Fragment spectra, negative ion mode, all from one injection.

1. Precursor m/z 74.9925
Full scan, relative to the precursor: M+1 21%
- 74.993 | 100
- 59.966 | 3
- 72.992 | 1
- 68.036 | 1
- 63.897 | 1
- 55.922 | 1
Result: Reads as inorganic or metal-containing ion. Estimated probability 0.65. Observed at 905 s. Collision energy 35.

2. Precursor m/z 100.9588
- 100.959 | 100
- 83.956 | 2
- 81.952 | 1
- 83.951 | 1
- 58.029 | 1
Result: Reads as inorganic or metal-containing ion. Estimated probability 0.80. Observed at 888 s. Collision energy 35.

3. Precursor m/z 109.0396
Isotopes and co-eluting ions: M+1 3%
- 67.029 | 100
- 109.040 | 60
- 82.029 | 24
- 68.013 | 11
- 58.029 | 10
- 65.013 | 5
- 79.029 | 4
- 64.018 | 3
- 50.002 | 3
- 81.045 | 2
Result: Mass differences fit HCN to 82.029, C2H2O to 67.029. Fragments with one fitting formula: 82.029 C4H4NO-, 68.013 C3H2NO-, 67.029 C3H3N2-. No formula scored well. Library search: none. Observed at 918 s. Collision energy 35.

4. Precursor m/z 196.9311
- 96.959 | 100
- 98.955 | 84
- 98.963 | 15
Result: Reads as inorganic or metal-containing ion. Estimated probability 0.80. The spectrum may be mixed. Observed at 884 s. Collision energy 35.

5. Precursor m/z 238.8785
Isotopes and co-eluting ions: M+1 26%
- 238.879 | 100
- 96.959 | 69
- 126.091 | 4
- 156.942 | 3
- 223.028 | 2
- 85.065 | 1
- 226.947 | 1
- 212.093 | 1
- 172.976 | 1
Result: Reads as inorganic or metal-containing ion. This scan alone may not settle the call. Estimated probability 0.78. Observed at 913 s. Collision energy 35.

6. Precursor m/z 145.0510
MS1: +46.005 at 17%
- 118.040 | 100 (C6H4N3- (HCN lost))
- 145.051 | 46 (precursor)
- 77.013 | 8 (C4HN2- (C3H4N2 lost))
- 65.013 | 5 (C3HN2- (C4H4N2 lost))
- 76.020 | 4
- 57.909 | 4
- 114.945 | 4
- 50.002 | 4
- 111.938 | 4
- 121.154 | 4
Result: C7H5N4-; most likely C7H6N4 as [M-H]-. No structure assigned. Estimated probability 0.79. Observed at 898 s. Collision energy 35.

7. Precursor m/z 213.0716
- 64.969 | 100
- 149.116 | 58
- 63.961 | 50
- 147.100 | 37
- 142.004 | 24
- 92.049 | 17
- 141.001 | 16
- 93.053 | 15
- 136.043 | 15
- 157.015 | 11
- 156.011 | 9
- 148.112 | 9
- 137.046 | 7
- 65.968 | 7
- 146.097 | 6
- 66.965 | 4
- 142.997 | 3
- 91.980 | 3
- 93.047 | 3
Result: No formula scored well. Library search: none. The spectrum may be mixed. Observed at 891 s. Collision energy 35.

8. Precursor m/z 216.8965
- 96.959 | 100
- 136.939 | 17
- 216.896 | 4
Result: Reads as inorganic or metal-containing ion. Estimated probability 0.80. The spectrum may be mixed. Observed at 884 s. Collision energy 35.

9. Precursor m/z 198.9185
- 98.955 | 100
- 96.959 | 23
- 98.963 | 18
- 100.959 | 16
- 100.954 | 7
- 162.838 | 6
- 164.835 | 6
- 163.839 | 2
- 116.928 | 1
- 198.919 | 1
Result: Reads as inorganic or metal-containing ion. Estimated probability 0.80. Observed at 889 s. Collision energy 35.

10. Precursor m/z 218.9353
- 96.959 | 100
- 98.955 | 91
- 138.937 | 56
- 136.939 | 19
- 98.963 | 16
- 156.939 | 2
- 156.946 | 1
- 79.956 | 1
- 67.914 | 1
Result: Reads as inorganic or metal-containing ion. Estimated probability 0.80. Observed at 893 s. Collision energy 35.

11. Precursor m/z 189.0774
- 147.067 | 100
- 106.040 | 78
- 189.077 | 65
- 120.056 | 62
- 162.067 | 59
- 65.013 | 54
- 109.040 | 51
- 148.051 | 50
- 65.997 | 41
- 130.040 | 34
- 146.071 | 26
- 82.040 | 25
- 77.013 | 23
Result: Mass differences fit HNCO to 146.071. Fragments with one fitting formula: 146.071 C8H8N3-, 109.040 C5H5N2O-, 106.040 C5H4N3-, 82.040 C3H4N3-. Tentative formulas, best first: C9H9N4O- (82% of fragment height). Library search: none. Observed at 899 s. Collision energy 35.

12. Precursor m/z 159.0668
- 118.941 | 100
- 106.040 | 69 (C5H4N3- (C3H3N lost))
- 159.067 | 66 (precursor)
- 78.918 | 62
- 132.056 | 50 (C7H6N3- (HCN lost))
- 65.013 | 38 (C3HN2- (C5H6N2 lost))
- 136.952 | 25
- 118.040 | 19 (C6H4N3- (C2H3N lost))
- 119.048 | 16 (C6H5N3-•)
- 91.029 | 10 (C5H3N2- (C3H4N2 lost))
- 90.009 | 8 (C4N3- (C4H7N lost))
- 93.053 | 7
- 115.075 | 6
- 132.019 | 6
- 97.065 | 6
- 89.013 | 5
- 116.024 | 5
- 77.013 | 5 (C4HN2- (C4H6N2 lost))
- 66.009 | 5
- 105.045 | 5 (C6H5N2- (C2H2N2 lost))
- 61.987 | 5
- 117.045 | 4 (C7H5N2- (CH2N2 lost))
Result: Ion formula probably C8H7N4-. The call may need more than this one scan. Estimated probability 0.71. Observed at 909 s. Collision energy 35.

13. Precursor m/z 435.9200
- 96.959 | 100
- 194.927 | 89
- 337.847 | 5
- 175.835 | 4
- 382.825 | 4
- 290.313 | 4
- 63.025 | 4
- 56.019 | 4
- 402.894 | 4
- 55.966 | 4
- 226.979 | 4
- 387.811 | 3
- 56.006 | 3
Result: Reads as inorganic or metal-containing ion. Estimated probability 0.80. Observed at 886 s. Collision energy 35.

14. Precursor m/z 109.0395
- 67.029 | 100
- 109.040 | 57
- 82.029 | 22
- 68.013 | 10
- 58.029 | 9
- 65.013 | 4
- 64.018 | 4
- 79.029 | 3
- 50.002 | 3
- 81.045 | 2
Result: Mass differences fit HCN to 82.029, C2H2O to 67.029. Fragments with one fitting formula: 82.029 C4H4NO-, 68.013 C3H2NO-, 67.029 C3H3N2-. No formula scored well. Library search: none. Observed at 896 s. Collision energy 35.

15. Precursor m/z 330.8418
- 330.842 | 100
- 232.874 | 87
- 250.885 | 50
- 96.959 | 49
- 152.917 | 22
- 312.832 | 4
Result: Reads as inorganic or metal-containing ion. Estimated probability 0.80. Observed at 885 s. Collision energy 35.

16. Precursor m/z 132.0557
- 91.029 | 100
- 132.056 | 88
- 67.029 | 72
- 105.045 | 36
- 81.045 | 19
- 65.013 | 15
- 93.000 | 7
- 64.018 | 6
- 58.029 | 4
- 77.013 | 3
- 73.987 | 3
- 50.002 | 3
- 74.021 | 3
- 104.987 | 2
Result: Mass differences fit HCN to 105.045. Fragments with one fitting formula: 105.045 C6H5N2-, 91.029 C5H3N2-, 64.018 C4H2N-. No formula scored well. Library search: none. Observed at 905 s. Collision energy 35.

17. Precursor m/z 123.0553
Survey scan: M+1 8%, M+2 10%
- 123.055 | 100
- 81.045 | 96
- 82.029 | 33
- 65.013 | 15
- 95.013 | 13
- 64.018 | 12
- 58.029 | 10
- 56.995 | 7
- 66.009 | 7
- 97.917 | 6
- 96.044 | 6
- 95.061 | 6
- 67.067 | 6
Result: Mass differences fit C2H2O to 81.045. Fragments with one fitting formula: 95.061 C5H7N2-, 82.029 C4H4NO-, 81.045 C4H5N2-, 64.018 C4H2N-. No formula scored well. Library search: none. Observed at 918 s. Collision energy 35.

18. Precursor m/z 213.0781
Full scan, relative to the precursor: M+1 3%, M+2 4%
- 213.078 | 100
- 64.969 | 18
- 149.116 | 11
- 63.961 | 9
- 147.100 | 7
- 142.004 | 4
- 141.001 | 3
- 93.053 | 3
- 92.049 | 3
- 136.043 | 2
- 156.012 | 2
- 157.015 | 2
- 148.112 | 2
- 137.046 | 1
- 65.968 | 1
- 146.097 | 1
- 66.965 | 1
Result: Fragments with one fitting formula: 148.112 C10H14N-, 146.097 C10H12N-, 92.049 C6H6N-. No formula scored well. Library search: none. Observed at 893 s. Collision energy 35.

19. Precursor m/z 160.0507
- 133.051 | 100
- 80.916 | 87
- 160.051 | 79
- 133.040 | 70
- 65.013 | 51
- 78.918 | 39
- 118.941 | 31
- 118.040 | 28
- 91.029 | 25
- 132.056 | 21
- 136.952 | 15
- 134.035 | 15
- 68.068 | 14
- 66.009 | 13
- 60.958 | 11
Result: Mass differences fit HCN to 133.040, CO to 132.056, C2H2O to 118.040. Fragments with one fitting formula: 132.056 C7H6N3-, 118.040 C6H4N3-, 91.029 C5H3N2-. No formula scored well. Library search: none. Observed at 899 s. Collision energy 35.

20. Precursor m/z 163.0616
- 121.051 | 100 (C5H5N4- (C2H2O lost))
- 163.062 | 36 (precursor)
- 82.040 | 31 (C3H4N3- (C4H3NO lost))
- 136.051 | 23 (C6H6N3O- (HCN lost))
- 120.056 | 12 (C6H6N3- (HNCO lost))
- 135.044 | 10
- 65.013 | 9 (C3HN2- (C4H6N2O lost))
- 95.060 | 6 (C5H7N2- (C2N2O lost))
- 120.044 | 6
- 56.995 | 5
- 81.045 | 5 (C4H5N2- (C3H2N2O lost))
- 146.035 | 4 (C7H4N3O- (NH3 lost))
- 122.966 | 4
- 65.997 | 4 (C3NO- (C4H7N3 lost))
- 66.009 | 4
- 67.029 | 4
- 119.049 | 4
- 93.045 | 4
- 97.040 | 4
- 83.024 | 3
- 80.013 | 3
- 94.029 | 3
Result: C7H7N4O-; most likely C7H8N4O as [M-H]-. No structure assigned. This scan alone may not settle the call. Estimated probability 0.91. Observed at 913 s. Collision energy 35.
Structure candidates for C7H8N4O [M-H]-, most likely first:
  2,5-dimethyl-1H-[1,2,4]triazolo[1,5-a]pyrimidin-7-one, Cc1cc(=O)n2[nH]c(C)nc2n1, p=0.19
  2-amino-5-methyl-6H-pyrazolo[1,5-a]pyrimidin-7-one, CC1=Nc2cc(N)nn2C(=O)C1, p=0.03
  something else, p=0.78

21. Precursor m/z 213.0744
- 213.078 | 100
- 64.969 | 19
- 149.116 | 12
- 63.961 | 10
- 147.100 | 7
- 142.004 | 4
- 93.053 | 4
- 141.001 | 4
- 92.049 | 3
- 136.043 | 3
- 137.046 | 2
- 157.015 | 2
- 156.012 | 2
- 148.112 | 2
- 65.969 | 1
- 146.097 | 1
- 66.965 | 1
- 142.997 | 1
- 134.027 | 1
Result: Fragments with one fitting formula: 146.097 C10H12N-, 92.049 C6H6N-. No formula scored well. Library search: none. The spectrum may be mixed. Observed at 907 s. Collision energy 35.

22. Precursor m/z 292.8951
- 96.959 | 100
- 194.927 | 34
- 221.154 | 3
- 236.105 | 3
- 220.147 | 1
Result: Reads as inorganic or metal-containing ion. Estimated probability 0.80. Observed at 887 s. Collision energy 35.

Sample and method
Mass spectrometer: Q Exactive
Sample: setting: Puget Sound seawater, 8 m depth, summer; time: 12 hours; dose: 90 nM; treatment: 13C7,15N-labelled homarine; material: marine particulate matter on filter; latitude and longitude as deposited: 48.15 N, 123.01 W; method: HILIC negative mode DDA
Study: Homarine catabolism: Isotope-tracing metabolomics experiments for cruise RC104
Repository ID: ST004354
